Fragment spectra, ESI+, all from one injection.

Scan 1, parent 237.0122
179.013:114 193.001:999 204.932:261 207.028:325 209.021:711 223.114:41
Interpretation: Likely inorganic or metal-containing ion. This scan alone may not settle the call. Observed at 12.7 min.

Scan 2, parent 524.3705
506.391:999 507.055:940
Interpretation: Best ion formula, uncertain: C26H55NO7P+. This scan alone may not settle the call. Some main peaks are unassigned, so the spectrum may be mixed. Observed at 12.8 min.

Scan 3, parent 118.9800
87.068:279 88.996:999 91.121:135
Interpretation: Likely inorganic or metal-containing ion. This scan alone may not settle the call. Observed at 12.9 min.

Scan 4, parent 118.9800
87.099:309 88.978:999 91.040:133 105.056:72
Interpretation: Likely inorganic or metal-containing ion. This scan alone may not settle the call. Observed at 12.9 min.

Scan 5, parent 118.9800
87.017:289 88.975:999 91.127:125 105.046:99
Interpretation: Likely inorganic or metal-containing ion. This scan alone may not settle the call. Observed at 13.0 min.

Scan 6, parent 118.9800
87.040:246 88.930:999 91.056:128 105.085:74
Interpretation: Likely inorganic or metal-containing ion. This scan alone may not settle the call. Observed at 13.0 min.

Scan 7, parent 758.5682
478.383:360 479.370:119[C29H51O5+] 496.364:999 497.333:288 498.342:44 502.344:722 503.324:233 504.291:59 520.319:185 521.331:68 575.537:259 576.544:108[C34H75NO3P+]
Interpretation: Best ion formula, uncertain: C42H81NO8P+. This scan alone may not settle the call. Observed at 13.0 min.

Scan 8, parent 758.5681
478.362:384[C25H53NO5P+] 479.362:109 496.355:999[C28H51NO4P+] 497.348:311 498.361:45 502.343:707 503.350:225[C27H52O6P+] 504.345:55 520.303:166[C25H47NO8P+] 521.349:62 575.528:236 576.522:106
Interpretation: Best ion formula, uncertain: C42H81NO8P+. This scan alone may not settle the call. Observed at 13.0 min.

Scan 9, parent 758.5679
478.326:363[C24H49NO6P+] 479.322:108 496.337:999[C24H51NO7P+] 497.319:322[C24H50O8P+] 498.312:48 502.312:717 503.294:222 504.344:57[C26H51NO6P+] 520.322:177 521.318:70 575.496:227 576.500:117[C36H66NO4+]
Interpretation: Best ion formula, uncertain: C42H81NO8P+. This scan alone may not settle the call. Observed at 13.1 min.

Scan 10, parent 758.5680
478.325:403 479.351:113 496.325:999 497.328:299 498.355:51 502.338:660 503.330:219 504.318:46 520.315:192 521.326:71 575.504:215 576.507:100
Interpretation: Best ion formula, uncertain: C42H81NO8P+. This scan alone may not settle the call. Observed at 13.1 min.

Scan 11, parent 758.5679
478.418:366 479.417:111 496.423:999 497.429:308 498.428:45 502.383:617 503.398:228 504.415:57[C28H59NO4P+] 520.337:195[C26H51NO7P+] 521.375:65 575.569:201 576.587:105
Interpretation: Best ion formula, uncertain: C42H81NO8P+. This scan alone may not settle the call. Observed at 13.1 min.

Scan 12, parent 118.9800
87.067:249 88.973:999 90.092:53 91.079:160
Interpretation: Likely inorganic or metal-containing ion. This scan alone may not settle the call. Observed at 13.1 min.

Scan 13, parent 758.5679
478.411:370 479.380:104 496.401:999[C29H54NO5+] 497.387:310 498.385:48 502.352:685[C23H53NO8P+] 503.350:218[C27H52O6P+] 504.348:45 520.349:190 521.332:55 575.560:212 576.529:106
Interpretation: A weak lead: PC 34:2, C42H80NO8P, [M+H]+. This scan alone may not settle the call. Observed at 13.1 min.

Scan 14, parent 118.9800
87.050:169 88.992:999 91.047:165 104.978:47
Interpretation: Likely inorganic or metal-containing ion. This scan alone may not settle the call. Observed at 13.1 min.

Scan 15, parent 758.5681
478.346:353 479.358:108 496.357:999[C28H51NO4P+] 497.349:306 498.338:45 502.349:682[C23H53NO8P+] 503.328:229 504.398:50 520.337:184[C26H51NO7P+] 521.354:64 575.514:213 576.530:100
Interpretation: Best ion formula, uncertain: C42H81NO8P+. This scan alone may not settle the call. Observed at 13.1 min.

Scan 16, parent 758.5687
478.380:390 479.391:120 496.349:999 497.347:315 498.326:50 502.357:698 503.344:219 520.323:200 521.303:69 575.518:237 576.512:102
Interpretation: Best ion formula, uncertain: C42H81NO8P+. This scan alone may not settle the call. Observed at 13.1 min.

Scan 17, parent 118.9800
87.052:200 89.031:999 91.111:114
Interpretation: Likely inorganic or metal-containing ion. This scan alone may not settle the call. Observed at 13.1 min.

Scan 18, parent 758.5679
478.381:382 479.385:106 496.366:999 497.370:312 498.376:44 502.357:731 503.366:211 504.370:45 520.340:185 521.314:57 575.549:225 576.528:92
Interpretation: Best ion formula, uncertain: C42H81NO8P+. Observed at 13.2 min.

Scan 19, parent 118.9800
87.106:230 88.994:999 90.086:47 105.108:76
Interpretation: Likely inorganic or metal-containing ion. This scan alone may not settle the call. Observed at 13.2 min.

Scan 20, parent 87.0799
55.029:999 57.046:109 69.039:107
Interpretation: The ion is C5H11O+. This scan alone may not settle the call. Some main peaks are unassigned, so the spectrum may be mixed. Observed at 13.2 min.

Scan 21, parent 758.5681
478.371:366 479.315:99[C24H48O7P+] 496.332:999 497.338:287[C28H50O5P+] 498.360:49[C24H53NO7P+] 502.329:666[C26H49NO6P+] 503.307:204 504.329:46 520.305:176[C25H47NO8P+] 521.264:58 575.506:213[C37H67O4+] 576.505:98
Interpretation: Best ion formula, uncertain: C42H81NO8P+. This scan alone may not settle the call. Observed at 13.2 min.

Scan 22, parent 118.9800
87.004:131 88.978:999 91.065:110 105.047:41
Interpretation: Likely inorganic or metal-containing ion. This scan alone may not settle the call. Observed at 13.2 min.

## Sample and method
MS platform: LTQ Orbitrap Velos (Thermo Scientific)
Run details: run type: pooled QC
Project: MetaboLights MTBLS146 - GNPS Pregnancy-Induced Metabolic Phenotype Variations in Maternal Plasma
Tags: Homo sapiens
